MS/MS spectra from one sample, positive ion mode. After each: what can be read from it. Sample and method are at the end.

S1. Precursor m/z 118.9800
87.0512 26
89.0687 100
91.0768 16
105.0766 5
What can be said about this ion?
Likely inorganic or metal-containing ion. This scan alone may not settle the call. Estimated probability 0.78. Retention 12.7 min.

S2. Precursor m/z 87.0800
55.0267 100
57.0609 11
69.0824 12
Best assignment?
Ion formula probably C5H11O+. This scan alone may not settle the call. Some main peaks are unassigned, so the spectrum may be mixed. Retention 12.1 min.

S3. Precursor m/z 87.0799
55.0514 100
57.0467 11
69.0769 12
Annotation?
Ion formula probably C5H11O+. This scan alone may not settle the call. Some main peaks are unassigned, so the spectrum may be mixed. Retention 12.3 min.

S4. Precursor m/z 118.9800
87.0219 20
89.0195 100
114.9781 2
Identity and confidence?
Likely inorganic or metal-containing ion. This scan alone may not settle the call. Estimated probability 0.78. Retention 12.2 min.

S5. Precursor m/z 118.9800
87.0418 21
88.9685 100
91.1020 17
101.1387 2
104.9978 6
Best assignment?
Likely inorganic or metal-containing ion. This scan alone may not settle the call. Estimated probability 0.78. Retention 12.0 min.

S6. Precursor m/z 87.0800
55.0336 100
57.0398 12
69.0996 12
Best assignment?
Ion formula C5H11O+; adduct and structure open. This scan alone may not settle the call. Some main peaks are unassigned, so the spectrum may be mixed. Retention 12.2 min.

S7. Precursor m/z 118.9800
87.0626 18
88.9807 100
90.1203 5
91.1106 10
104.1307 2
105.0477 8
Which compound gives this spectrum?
Likely inorganic or metal-containing ion. This scan alone may not settle the call. Estimated probability 0.78. Retention 12.7 min.

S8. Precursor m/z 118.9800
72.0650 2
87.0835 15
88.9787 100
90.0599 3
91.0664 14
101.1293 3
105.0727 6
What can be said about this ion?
Likely inorganic or metal-containing ion. This scan alone may not settle the call. Estimated probability 0.78. Retention 12.6 min.

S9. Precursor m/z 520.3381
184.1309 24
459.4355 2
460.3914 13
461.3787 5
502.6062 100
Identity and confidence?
Ion formula probably C26H51NO7P+. This scan alone may not settle the call. Some main peaks are unassigned, so the spectrum may be mixed. Retention 12.4 min.

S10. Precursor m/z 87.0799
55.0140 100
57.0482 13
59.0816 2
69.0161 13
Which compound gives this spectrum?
Ion formula probably C5H11O+. This scan alone may not settle the call. Some main peaks are unassigned, so the spectrum may be mixed. Retention 12.1 min.

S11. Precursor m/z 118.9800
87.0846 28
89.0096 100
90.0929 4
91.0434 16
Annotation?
Likely inorganic or metal-containing ion. This scan alone may not settle the call. Estimated probability 0.78. Retention 12.8 min.

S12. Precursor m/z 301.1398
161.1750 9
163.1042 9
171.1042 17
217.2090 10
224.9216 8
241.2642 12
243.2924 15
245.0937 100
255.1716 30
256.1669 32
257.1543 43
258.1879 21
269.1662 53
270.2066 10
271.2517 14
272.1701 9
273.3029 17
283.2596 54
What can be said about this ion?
Ion formula probably C16H22NaO4+. Another ion of the same compound would help confirm this. Some main peaks are unassigned, so the spectrum may be mixed. Retention 12.1 min.

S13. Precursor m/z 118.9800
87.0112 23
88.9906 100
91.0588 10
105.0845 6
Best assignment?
Likely inorganic or metal-containing ion. This scan alone may not settle the call. Estimated probability 0.78. Retention 12.8 min.

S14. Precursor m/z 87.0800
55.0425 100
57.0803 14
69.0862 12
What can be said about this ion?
Ion formula probably C5H11O+. This scan alone may not settle the call. Some main peaks are unassigned, so the spectrum may be mixed. Retention 12.1 min.

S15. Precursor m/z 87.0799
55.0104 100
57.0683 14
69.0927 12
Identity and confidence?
Ion formula C5H11O+; adduct and structure open. This scan alone may not settle the call. Some main peaks are unassigned, so the spectrum may be mixed. Retention 12.0 min.

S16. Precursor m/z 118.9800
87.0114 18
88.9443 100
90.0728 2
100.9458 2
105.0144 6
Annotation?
Likely inorganic or metal-containing ion. This scan alone may not settle the call. Estimated probability 0.78. Retention 12.8 min.

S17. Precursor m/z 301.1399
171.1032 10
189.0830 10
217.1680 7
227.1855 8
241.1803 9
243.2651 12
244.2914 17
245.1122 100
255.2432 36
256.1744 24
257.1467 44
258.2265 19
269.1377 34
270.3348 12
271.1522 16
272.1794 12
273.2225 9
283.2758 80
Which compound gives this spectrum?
Ion formula probably C16H22NaO4+. Another ion of the same compound would help confirm this. Some main peaks are unassigned, so the spectrum may be mixed. Retention 12.0 min.

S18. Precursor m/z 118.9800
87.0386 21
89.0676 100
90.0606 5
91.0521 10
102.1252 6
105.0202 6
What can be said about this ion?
Likely inorganic or metal-containing ion. This scan alone may not settle the call. Estimated probability 0.78. Retention 12.1 min.

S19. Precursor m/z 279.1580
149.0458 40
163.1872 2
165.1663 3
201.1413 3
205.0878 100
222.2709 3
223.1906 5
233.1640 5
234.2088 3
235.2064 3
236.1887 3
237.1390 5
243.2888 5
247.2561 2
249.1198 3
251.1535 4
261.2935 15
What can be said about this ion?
Ion C16H23O4+, likely [M+H]+ of C16H22O4; structure open. This scan alone may not settle the call. Estimated probability 0.74. Retention 12.0 min.
Possible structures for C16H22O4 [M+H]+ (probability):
- Dibutyl phthalate, CCCCOC(=O)c1ccccc1C(=O)OCCCC 19%
- none of these 81%
Peak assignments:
- 205.0878 C12H13O3+

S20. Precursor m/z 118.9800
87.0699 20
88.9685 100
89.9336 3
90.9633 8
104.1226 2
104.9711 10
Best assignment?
Likely inorganic or metal-containing ion. Estimated probability 0.65. Retention 12.7 min.

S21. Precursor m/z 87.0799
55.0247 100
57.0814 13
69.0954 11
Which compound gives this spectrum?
Ion formula probably C5H11O+. This scan alone may not settle the call. Some main peaks are unassigned, so the spectrum may be mixed. Retention 12.2 min.

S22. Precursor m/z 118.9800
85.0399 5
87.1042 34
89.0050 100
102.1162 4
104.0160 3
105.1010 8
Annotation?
Likely inorganic or metal-containing ion. This scan alone may not settle the call. Estimated probability 0.78. Retention 12.1 min.

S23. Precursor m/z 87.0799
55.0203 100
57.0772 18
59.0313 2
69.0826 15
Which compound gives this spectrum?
Ion formula probably C5H11O+. This scan alone may not settle the call. Some main peaks are unassigned, so the spectrum may be mixed. Retention 12.0 min.

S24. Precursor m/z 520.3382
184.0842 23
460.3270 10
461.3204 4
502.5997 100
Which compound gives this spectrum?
Ion formula probably C26H51NO7P+. This scan alone may not settle the call. Some main peaks are unassigned, so the spectrum may be mixed. Retention 12.3 min.

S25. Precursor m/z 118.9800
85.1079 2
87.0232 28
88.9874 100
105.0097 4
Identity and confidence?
Likely inorganic or metal-containing ion. This scan alone may not settle the call. Estimated probability 0.78. Retention 12.7 min.

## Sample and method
Sample origin: Homo sapiens
Mass spectrometer: LTQ Orbitrap Velos (Thermo Scientific)
Sample metadata: material: maternal plasma
Dataset: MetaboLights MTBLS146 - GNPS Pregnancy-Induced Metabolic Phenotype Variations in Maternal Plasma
Keywords: Homo sapiens
